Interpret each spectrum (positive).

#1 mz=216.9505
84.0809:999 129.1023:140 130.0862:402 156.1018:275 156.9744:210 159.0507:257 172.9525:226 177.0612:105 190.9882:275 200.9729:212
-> No confident formula. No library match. Observed at 0.2 min.

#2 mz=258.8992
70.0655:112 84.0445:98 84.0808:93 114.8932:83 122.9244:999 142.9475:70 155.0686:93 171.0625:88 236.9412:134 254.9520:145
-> No confident formula. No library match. Observed at 0.3 min.

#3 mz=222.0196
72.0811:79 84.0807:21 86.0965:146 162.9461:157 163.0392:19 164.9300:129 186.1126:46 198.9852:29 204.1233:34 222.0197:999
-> Best ion formula, uncertain: C5H13KNO4S+. This spectrum alone may not be enough to confirm it. Observed at 0.3 min.
Assigned peaks: 72.0811 = C4H10N+ | 84.0807 = C5H10N+ | 86.0965 = C5H12N+ | 162.9461 = C2H4KO4S+ (loss of C3H9N) | 222.0197 = C5H13KNO4S+ (precursor)
Ranked candidates for C5H13NO4S [M+K]+: choline sulfate, C[N+](C)(C)CCOS(=O)(=O)[O-] 0.46 | none of these 0.54

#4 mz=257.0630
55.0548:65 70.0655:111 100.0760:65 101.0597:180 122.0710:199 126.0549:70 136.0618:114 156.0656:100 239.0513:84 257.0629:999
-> By mass alone: 126.0549 C6H8NO2+, 122.0710 C6H8N3+, 101.0597 C5H9O2+, 70.0655 C4H8N+. No confident formula. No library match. Observed at 0.4 min.

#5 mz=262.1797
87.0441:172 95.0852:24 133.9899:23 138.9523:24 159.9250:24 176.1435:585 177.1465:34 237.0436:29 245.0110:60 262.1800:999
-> Likely formula C16H23NO2 ([M+H]+, ion C16H24NO2+). This scan alone may not settle the call. Observed at 3.4 min.
Assigned peaks: 87.0441 = C4H7O2+ | 95.0852 = C7H11+ | 176.1435 = C12H18N+ (loss of C4H6O2) | 262.1800 = C16H24NO2+ (precursor)
Ranked candidates for C16H23NO2 [M+H]+: Properidine, CC(C)OC(=O)C1(c2ccccc2)CCN(C)CC1 0.20 | none of these 0.80

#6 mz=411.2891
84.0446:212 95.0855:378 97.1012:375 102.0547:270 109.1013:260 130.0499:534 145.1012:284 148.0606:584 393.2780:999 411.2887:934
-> The ion is C27H39O3+. This scan alone may not settle the call. Observed at 6.1 min.
Assigned peaks: 95.0855 = C7H11+ | 97.1012 = C7H13+ | 109.1013 = C8H13+ | 145.1012 = C11H13+ | 393.2780 = C27H37O2+ (loss of H2O) | 411.2887 = C27H39O3+ (precursor)

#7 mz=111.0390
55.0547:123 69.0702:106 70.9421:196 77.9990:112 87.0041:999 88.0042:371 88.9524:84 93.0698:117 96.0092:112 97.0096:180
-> No confident formula. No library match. Observed at 6.3 min.

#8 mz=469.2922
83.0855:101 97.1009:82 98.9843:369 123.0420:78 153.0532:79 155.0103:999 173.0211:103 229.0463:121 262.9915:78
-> A weak lead: LPG O-16:1, C22H45O8P, [M+H]+. Observed at 6.7 min.
Assigned peaks: 83.0855 = C6H11+ | 97.1009 = C7H13+ | 98.9843 = H4O4P+ | 155.0103 = C3H8O5P+ | 173.0211 = C3H10O6P+ | 229.0463 = C6H14O7P+

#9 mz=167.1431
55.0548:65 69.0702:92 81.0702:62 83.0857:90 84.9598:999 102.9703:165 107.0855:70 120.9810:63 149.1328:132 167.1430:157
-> The ion is C11H19O+. Much of the strong signal is not assigned to this ion. Observed at 6.9 min.

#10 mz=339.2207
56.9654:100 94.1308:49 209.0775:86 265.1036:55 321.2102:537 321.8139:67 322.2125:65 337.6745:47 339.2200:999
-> Mass differences fit H2O to 321.2102. Formula candidates: C17H31N4OS+, score 0.33. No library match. Observed at 6.9 min.

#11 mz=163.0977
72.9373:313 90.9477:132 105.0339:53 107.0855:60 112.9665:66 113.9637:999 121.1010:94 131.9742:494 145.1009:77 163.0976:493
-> Best ion formula, uncertain: C8H11N4+. This spectrum alone may not be enough to confirm it. Much of the strong signal is not assigned to this ion. Observed at 8.3 min.

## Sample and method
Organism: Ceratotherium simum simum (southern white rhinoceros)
Instrument: Q Exactive
Preparation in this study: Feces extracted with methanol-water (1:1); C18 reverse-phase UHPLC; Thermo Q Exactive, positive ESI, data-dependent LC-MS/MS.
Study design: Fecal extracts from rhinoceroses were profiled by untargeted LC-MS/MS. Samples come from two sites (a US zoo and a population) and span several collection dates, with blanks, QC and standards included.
Material: feces
Health: healthy
Setting: zoo
Latitude and longitude as deposited: 32.88 N, 117.23 W
Extract: methanol-water (1:1)
Sex: female
Method: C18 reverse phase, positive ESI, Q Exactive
Project: SD Zoo - Rhino fecal samples 2019
